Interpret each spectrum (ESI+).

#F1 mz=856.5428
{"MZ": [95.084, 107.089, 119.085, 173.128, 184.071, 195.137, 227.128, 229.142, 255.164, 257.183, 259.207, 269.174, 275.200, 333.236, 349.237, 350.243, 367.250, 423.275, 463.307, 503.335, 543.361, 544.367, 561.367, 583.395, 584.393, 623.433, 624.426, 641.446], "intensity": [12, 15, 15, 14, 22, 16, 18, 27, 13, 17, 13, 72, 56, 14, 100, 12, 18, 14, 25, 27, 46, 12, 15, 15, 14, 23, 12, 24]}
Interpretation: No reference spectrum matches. No confident formula. Small ions: 119.085 C9H11+, 95.084 C7H11+. Elutes at 6.9 min.

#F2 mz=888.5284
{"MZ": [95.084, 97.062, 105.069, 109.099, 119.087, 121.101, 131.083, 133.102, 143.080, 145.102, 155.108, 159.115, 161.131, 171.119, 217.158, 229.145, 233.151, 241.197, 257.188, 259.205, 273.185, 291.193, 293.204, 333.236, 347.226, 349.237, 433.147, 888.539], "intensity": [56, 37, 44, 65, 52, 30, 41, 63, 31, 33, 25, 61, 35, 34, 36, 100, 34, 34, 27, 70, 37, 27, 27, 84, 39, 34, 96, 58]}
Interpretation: Best ion formula, uncertain: C45H78NO16+. Elutes at 6.9 min.

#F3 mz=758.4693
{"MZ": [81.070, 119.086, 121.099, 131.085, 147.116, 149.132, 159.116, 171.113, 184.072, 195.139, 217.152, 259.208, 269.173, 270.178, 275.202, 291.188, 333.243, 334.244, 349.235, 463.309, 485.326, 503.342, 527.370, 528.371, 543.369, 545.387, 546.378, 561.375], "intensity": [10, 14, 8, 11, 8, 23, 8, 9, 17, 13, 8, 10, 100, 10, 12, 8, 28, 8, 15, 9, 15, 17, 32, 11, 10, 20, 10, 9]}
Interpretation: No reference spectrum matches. No confident formula. Small ions: 159.116 C12H15+, 149.132 C11H17+, 147.116 C11H15+, 131.085 C10H11+, 81.070 C6H9+. Elutes at 7.2 min.

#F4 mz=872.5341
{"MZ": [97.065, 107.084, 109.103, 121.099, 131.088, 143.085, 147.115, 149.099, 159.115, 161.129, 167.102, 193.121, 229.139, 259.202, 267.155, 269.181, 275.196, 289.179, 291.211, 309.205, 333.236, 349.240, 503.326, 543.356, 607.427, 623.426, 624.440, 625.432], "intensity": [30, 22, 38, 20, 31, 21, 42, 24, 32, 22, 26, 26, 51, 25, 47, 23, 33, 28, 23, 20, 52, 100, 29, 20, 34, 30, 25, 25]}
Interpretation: Best ion formula, uncertain: C45H78NO15+. This scan alone may not settle the call. Elutes at 7.2 min.

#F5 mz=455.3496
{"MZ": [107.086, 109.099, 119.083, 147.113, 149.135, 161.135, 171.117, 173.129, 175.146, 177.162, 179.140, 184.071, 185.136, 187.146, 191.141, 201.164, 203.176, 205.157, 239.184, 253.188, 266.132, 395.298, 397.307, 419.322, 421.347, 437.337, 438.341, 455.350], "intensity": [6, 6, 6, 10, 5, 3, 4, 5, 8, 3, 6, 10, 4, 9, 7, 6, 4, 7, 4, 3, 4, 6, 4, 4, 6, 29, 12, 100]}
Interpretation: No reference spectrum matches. No confident formula. Neutral losses: H2O to 437.337. Elutes at 7.3 min.

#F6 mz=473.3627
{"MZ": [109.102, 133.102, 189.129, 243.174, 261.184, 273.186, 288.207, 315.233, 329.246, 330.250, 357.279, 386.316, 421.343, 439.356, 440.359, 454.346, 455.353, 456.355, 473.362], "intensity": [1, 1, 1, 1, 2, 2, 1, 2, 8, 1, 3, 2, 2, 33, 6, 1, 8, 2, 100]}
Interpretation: Ion C30H49O4+, likely [M+H]+ of C30H48O4; structure open. Elutes at 7.4 min.

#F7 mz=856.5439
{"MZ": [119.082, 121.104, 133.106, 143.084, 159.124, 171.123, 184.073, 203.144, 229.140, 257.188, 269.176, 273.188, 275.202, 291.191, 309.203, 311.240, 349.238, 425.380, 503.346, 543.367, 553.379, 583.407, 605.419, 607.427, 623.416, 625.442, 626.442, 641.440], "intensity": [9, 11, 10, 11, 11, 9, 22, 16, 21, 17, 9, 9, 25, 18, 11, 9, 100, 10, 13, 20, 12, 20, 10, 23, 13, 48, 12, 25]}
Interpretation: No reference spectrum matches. No confident formula. Small ions: 171.123 C7H15N4O+, 143.084 C11H11+. Elutes at 7.5 min.

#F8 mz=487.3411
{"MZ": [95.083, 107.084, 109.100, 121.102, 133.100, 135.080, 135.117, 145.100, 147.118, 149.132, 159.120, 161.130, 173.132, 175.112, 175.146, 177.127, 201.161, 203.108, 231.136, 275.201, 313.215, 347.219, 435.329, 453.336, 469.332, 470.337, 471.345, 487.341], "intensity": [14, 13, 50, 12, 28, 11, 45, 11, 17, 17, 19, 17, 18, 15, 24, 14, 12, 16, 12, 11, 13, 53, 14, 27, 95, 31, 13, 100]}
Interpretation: The ion is C30H47O5+. Elutes at 7.5 min.

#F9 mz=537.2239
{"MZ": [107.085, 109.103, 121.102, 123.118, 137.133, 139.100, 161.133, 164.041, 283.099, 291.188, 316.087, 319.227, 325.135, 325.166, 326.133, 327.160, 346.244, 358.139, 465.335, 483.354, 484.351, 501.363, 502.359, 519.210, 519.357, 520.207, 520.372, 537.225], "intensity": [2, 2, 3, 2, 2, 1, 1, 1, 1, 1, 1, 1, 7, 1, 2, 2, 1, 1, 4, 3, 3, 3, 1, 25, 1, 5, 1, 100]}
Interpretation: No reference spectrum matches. No confident formula. Neutral losses: H2O to 519.210. Small ions: 107.085 C8H11+. Elutes at 7.5 min.

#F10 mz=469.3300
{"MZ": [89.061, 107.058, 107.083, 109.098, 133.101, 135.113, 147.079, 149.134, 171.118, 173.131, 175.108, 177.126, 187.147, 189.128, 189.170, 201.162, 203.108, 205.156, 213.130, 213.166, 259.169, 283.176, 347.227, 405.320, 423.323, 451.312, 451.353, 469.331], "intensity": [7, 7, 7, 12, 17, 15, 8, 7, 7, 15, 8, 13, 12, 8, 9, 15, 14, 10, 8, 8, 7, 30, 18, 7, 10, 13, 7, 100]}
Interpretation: Best ion formula, uncertain: C30H45O4+. Elutes at 7.6 min.

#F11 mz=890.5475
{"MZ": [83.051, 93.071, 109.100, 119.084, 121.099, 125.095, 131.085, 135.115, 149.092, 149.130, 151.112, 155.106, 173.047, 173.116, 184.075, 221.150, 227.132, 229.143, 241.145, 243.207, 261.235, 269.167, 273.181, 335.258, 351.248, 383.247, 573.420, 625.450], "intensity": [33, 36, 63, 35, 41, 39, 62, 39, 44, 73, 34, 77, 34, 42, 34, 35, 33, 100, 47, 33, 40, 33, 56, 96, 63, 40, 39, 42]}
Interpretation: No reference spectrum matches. No confident formula. Small ions: 155.106 C9H15O2+, 135.115 C10H15+, 131.085 C10H11+. Elutes at 7.8 min.

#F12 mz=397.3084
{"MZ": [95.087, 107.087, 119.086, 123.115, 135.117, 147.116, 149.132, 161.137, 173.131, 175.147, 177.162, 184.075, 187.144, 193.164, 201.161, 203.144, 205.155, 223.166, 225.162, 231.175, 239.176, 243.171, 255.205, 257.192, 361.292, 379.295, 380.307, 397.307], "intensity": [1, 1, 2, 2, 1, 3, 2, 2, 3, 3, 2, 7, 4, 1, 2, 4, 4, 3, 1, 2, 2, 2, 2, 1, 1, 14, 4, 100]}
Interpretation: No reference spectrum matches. No confident formula. Neutral losses: H2O to 379.295. Small ions: 173.131 C13H17+, 149.132 C11H17+, 147.116 C11H15+, 123.115 C9H15+. Elutes at 7.8 min.

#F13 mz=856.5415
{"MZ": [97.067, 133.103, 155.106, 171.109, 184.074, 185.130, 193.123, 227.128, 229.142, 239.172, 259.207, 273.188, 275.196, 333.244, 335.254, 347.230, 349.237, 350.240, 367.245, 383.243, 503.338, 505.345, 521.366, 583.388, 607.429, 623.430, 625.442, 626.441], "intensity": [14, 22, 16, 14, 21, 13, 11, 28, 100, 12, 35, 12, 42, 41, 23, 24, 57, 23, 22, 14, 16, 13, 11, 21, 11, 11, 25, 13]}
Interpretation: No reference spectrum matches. No confident formula. Small ions: 155.106 C9H15O2+. Elutes at 7.9 min.

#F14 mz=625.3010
{"MZ": [105.033, 209.131, 211.112, 235.145, 237.129, 249.160, 253.157, 254.160, 267.174, 268.177, 271.169, 277.158, 285.183, 295.168, 296.174, 313.179, 327.194, 355.189, 373.199, 399.192, 415.248, 417.205, 435.212, 477.227, 487.245, 537.248, 565.277, 625.298], "intensity": [36, 10, 7, 11, 17, 7, 100, 10, 76, 9, 6, 31, 15, 78, 10, 26, 30, 36, 13, 19, 45, 44, 6, 19, 9, 28, 24, 6], "ion": ["C7H5O+", "C16H17+", "", "", "", "", "C18H21O+", "", "C19H23O+", "", "C18H23O2+", "C20H21O+", "C19H25O2+", "C20H23O2+", "", "C20H25O3+", "C21H27O3+", "C22H27O4+", "C22H29O5+", "C27H27O3+", "", "C27H29O4+", "C27H31O5+ (loss of C8H14O5)", "", "C31H35O5+ (loss of C4H10O5)", "", "C33H41O8+ (loss of C2H4O2)", "C35H45O10+ (precursor)"]}
Interpretation: Ion C35H45O10+, likely [M+H]+ of C35H44O10; structure open. Elutes at 7.9 min.

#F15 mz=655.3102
{"MZ": [83.050, 105.032, 211.109, 225.127, 235.144, 237.126, 249.160, 253.123, 253.157, 254.162, 267.172, 268.174, 271.165, 277.159, 285.180, 295.167, 296.174, 311.160, 313.177, 327.192, 331.194, 355.187, 373.199, 417.202, 435.210, 477.222, 495.231, 537.242], "intensity": [29, 45, 20, 12, 11, 32, 14, 16, 94, 16, 84, 13, 21, 30, 25, 100, 11, 12, 80, 39, 19, 78, 15, 27, 15, 27, 19, 16], "ion": ["", "C7H5O+", "", "C16H17O+", "", "C17H17O+", "", "", "C18H21O+", "", "C19H23O+", "", "", "", "", "C20H23O2+", "C20H24O2+•", "", "C20H25O3+", "C21H27O3+", "", "C22H27O4+", "C22H29O5+", "C27H29O4+", "", "C29H33O6+ (loss of C7H14O5)", "", "C31H37O8+ (loss of C5H10O3)"]}
Interpretation: Ion C36H47O11+, likely [M+H]+ of C36H46O11; structure open. Elutes at 8.0 min.

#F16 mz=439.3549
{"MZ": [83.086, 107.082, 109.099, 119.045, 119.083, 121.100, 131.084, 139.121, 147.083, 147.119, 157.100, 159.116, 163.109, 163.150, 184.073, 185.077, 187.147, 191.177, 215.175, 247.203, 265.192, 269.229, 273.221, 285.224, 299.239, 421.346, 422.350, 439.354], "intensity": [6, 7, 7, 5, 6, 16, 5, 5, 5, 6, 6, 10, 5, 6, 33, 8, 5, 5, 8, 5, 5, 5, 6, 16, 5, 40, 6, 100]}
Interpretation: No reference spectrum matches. No confident formula. Small ions: 159.116 C12H15+, 157.100 C12H13+, 131.084 C10H11+. Elutes at 8.0 min.

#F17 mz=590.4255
{"MZ": [85.102, 87.043, 89.059, 121.066, 127.149, 131.066, 133.086, 135.083, 149.095, 165.086, 177.114, 184.072, 203.105, 209.117, 211.128, 221.140, 229.138, 229.146, 247.133, 247.206, 265.172, 283.180, 291.227, 335.254, 447.253, 573.397, 574.396, 590.424], "intensity": [7, 8, 55, 9, 5, 4, 76, 10, 7, 6, 28, 7, 6, 17, 7, 10, 6, 5, 5, 12, 7, 5, 40, 16, 14, 57, 19, 100], "ion": ["", "C4H7O2+", "", "", "", "", "", "", "C10H13O+", "", "", "", "C13H15O2+", "", "", "", "", "", "", "", "", "", "", "", "", "C31H57O9+ (loss of NH3)", "", "C31H60NO9+ (precursor)"]}
Interpretation: The ion is C31H60NO9+. This scan alone may not settle the call. Elutes at 8.0 min.

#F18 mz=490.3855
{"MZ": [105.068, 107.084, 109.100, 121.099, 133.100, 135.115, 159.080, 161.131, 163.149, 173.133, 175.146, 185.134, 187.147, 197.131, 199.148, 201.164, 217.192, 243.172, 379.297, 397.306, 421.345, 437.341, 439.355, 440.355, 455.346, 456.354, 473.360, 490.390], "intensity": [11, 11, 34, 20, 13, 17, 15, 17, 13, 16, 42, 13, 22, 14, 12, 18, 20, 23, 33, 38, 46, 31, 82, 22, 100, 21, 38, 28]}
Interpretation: Ion C30H52NO4+, likely [M+NH4]+ of C30H48O4; structure open. Elutes at 8.1 min.

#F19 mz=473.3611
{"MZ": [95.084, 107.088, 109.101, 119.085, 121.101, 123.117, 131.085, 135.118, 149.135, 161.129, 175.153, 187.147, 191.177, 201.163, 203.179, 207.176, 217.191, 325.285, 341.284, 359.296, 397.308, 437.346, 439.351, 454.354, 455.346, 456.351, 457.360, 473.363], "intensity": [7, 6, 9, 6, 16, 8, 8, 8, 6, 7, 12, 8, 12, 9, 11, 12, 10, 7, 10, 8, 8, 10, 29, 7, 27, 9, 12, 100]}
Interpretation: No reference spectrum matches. No confident formula. Small ions: 131.085 C10H11+, 123.117 C9H15+, 119.085 C9H11+, 109.101 C8H13+. Elutes at 8.1 min.

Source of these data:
Sample origin: Euphorbia acanthothamnos
Instrument: maXis
Study design: Pooled ethyl acetate extracts of 43 Euphorbia species from a botanical garden greenhouse were profiled by LC-MS/MS to compare specialized metabolite diversity across species and subgeneric clades. The design is a species survey with one pooled extract per species.
Preparation in this study: Frozen whole plants ground, extracted with ethyl acetate then acetonitrile under sonication, redissolved at 10 mg/ml in methanol/acetonitrile 3:7 with ammonium formate; qTOF maXis II, ESI positive, reverse phase C18.
Method: LC-MS/MS reverse phase C18, ESI positive, qTOF maXis II
Extract: ethyl acetate then acetonitrile
Material: whole plant, pooled specimens
Setting: botanical garden greenhouse
Data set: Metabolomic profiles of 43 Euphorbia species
